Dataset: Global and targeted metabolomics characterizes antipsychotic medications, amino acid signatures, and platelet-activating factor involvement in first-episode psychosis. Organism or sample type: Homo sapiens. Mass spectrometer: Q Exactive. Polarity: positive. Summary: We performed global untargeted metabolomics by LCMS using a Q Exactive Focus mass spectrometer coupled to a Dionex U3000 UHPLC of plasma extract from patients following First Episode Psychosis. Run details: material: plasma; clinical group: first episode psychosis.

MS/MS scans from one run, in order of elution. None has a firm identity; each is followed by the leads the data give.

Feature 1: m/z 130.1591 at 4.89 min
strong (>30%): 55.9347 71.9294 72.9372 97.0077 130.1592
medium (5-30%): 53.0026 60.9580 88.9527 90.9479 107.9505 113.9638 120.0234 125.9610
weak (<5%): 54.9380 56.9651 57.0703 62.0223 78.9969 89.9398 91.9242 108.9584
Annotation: Tentative composition C8H20N+. This scan alone may not settle the call. Much of the strong signal is not assigned to this ion.

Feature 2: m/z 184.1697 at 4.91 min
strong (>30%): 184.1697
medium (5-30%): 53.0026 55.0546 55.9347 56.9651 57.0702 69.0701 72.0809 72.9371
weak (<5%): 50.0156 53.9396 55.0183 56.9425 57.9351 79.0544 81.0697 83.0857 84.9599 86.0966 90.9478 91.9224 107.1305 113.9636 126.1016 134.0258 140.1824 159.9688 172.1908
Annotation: Ion C11H22NO+, likely [M+H]+ of C11H21NO; structure open.

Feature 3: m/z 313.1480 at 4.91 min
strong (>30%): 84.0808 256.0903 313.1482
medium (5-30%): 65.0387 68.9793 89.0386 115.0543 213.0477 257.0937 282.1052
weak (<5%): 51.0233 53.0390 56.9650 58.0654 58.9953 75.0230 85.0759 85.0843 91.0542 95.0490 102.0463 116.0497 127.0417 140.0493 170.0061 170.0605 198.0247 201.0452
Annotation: [M+H]+ of C17H20N4S, probably Olanzapine, Cc1cc2c(s1)=Nc1ccccc1NC=2N1CCN(C)CC1. Class: Benzodiazepines.
Candidates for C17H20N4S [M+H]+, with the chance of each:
Olanzapine, Cc1cc2c(s1)=Nc1ccccc1NC=2N1CCN(C)CC1 78%
CN1CCN(C2=Nc3ccccc3N(C)c3cscc32)CC1 4%
something else 18%
Peak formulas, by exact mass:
51.0233: C4H3+
58.0654: C3H8N+
65.0387: C5H5+
68.9793: C3HS+
84.0808: C5H10N+
89.0386: C7H5+
115.0543: C9H7+ (C8H14N4S lost)
140.0493: C10H6N+ (C7H15N3S lost)
213.0477: C12H9N2S+ from *C1=c2cc(C)sc2=Nc2ccccc2N1
256.0903: C14H14N3S+ (C3H7N lost)
282.1052: C16H16N3S+ (CH5N lost)
313.1482: C17H21N4S+ precursor

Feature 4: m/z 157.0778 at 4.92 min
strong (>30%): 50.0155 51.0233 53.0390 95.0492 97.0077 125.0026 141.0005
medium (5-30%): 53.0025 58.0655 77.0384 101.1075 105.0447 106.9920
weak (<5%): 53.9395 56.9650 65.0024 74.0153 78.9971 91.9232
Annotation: By mass alone: 105.0447 C6H5N2+, 77.0384 C6H5+, 58.0655 C3H8N+, 53.0390 C4H5+, 51.0233 C4H3+.

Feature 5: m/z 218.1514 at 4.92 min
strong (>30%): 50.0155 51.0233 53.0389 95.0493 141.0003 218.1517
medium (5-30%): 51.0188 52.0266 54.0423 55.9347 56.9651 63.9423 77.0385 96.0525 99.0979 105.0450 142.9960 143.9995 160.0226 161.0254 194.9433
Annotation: Ion C12H21NNaO+, likely [M+Na]+ of C12H21NO; structure open. Another ion of the same compound would help confirm this.
Peak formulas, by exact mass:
50.0155: C4H2+•
51.0233: C4H3+ (C8H18NNaO lost)
53.0389: C4H5+ (C8H16NNaO lost)
77.0385: C6H5+ (C6H16NNaO lost)
95.0493: C6H7O+ (C6H14NNa lost)
218.1517: C12H21NNaO+ precursor

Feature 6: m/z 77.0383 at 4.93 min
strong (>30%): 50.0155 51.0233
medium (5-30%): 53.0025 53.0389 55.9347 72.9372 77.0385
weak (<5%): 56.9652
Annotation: Tentatively Phenol, Oc1ccccc1 (C6H6O, [M+H-H2O]+).
Candidates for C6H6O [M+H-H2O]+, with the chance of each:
Phenol, Oc1ccccc1 68%
something else 32%
Peak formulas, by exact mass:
50.0155: C4H2+•
51.0233: C4H3+ (C2H2 lost)
77.0385: C6H5+ precursor

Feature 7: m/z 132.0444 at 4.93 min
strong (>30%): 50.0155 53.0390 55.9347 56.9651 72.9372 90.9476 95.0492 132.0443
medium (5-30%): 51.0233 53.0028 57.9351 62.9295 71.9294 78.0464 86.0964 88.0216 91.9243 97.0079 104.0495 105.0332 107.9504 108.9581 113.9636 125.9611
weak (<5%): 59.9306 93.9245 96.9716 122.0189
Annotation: Tentative composition C8H6NO+. The call may need more than this one scan. Much of the strong signal is not assigned to this ion.

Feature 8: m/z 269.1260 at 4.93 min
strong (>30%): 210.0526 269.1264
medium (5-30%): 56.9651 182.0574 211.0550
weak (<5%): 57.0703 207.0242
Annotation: [M+Na]+ of C14H18N2O2, probably Hypaphorine, C[N+](C)(C)C(Cc1c[nH]c2ccccc12)C(=O)O.
Candidates, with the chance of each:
Hypaphorine, C[N+](C)(C)C(Cc1c[nH]c2ccccc12)C(=O)O as [M+Na]+ 80%
3-(1H-indol-3-yl)-2-(propylamino)propanoic acid, CCCNC(Cc1c[nH]c2ccccc12)C(=O)O as [M+Na]+ 7%
something else 13%
Peak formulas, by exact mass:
182.0574: C10H9NNaO+ (C4H9NO lost)
210.0526: C11H9NNaO2+ (C3H9N lost)
269.1264: C14H18N2NaO2+ precursor

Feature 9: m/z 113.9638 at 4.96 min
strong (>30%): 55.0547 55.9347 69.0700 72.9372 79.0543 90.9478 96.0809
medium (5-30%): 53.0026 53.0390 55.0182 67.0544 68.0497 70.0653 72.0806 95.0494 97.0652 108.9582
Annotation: Reads as iron adduct ion (FeC2H4NO+).

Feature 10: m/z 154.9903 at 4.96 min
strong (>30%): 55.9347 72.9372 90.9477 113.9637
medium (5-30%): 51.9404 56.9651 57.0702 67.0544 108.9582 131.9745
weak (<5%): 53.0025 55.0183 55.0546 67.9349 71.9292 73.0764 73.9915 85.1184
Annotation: Reads as inorganic or metal-containing ion.

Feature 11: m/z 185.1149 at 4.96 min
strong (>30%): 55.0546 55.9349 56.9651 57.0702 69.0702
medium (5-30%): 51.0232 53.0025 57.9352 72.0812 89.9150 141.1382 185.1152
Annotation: By mass alone: 57.0702 C4H9+.

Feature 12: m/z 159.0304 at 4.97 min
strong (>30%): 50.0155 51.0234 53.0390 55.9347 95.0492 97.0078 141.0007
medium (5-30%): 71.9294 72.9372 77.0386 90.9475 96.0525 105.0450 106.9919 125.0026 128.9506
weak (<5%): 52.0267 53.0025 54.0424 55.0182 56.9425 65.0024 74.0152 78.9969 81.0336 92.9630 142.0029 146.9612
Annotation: Ion formula C6H8NO2S+; adduct and structure open. Class: Benzene and substituted derivatives. What was isolated is the M+1 isotope of that ion.

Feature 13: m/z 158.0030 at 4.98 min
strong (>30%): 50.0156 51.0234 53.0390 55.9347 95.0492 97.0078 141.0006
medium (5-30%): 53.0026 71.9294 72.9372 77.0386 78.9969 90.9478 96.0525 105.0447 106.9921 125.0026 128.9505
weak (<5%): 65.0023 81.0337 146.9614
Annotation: Unassigned.

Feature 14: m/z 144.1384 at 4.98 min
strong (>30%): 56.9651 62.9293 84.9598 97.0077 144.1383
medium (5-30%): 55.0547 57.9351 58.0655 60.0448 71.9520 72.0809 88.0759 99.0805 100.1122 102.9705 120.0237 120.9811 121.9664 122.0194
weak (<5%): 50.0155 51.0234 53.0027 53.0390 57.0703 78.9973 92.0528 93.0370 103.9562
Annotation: Ion C8H18NO+, likely [M+H]+ of C8H17NO; structure open. Much of the strong signal is not assigned to this ion.

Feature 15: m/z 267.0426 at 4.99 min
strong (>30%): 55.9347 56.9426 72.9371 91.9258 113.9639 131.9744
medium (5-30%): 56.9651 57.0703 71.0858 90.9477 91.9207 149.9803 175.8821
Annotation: Reads as inorganic or metal-containing ion.

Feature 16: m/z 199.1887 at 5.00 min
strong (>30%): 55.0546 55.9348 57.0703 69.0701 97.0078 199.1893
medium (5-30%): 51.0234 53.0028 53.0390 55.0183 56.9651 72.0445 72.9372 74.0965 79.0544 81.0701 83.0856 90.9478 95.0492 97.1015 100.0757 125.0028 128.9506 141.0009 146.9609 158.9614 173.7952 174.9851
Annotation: Ion C12H24NO+, likely [M+H]+ of C12H23NO; structure open. What was isolated is the M+1 isotope of that ion.

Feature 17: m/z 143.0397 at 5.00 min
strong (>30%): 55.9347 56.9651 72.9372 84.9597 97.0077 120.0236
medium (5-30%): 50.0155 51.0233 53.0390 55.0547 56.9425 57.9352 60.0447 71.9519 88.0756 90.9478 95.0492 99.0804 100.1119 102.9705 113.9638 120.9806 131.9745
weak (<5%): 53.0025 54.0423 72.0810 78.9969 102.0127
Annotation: By mass alone: 95.0492 C6H7O+.

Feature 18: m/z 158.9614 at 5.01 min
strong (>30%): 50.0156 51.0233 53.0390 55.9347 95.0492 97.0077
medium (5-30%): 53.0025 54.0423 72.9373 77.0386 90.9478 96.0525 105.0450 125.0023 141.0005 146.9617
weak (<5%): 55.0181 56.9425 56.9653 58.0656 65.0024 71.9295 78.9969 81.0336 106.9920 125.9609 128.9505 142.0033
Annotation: Reads as iron adduct ion (FeC3H5NO3+). This scan alone may not settle the call.

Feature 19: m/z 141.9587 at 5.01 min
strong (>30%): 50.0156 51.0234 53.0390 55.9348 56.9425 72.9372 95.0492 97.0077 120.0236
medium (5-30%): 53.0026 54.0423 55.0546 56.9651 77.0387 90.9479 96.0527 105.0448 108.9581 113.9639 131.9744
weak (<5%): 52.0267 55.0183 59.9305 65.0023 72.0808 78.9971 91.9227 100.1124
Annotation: Reads as iron adduct ion (FeC3H4NO2+).
